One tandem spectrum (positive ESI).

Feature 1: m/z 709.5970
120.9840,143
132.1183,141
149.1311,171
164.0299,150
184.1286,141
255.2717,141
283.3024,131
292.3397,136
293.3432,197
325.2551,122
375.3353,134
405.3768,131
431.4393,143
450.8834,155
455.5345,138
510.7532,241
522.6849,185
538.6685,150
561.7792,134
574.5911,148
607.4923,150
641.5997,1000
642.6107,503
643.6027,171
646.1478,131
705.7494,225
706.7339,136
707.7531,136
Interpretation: Not annotated. Eluted at 11.5 min.

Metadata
Species named by the depositors: Pseudomonas aeruginosa group
Instrument: maXis
Study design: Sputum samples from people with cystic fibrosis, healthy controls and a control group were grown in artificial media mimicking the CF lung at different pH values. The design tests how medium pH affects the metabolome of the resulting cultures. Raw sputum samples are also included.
Material: sputum culture in artificial CF medium
Setting: pH 85
Dataset: WinCF pH Experiments
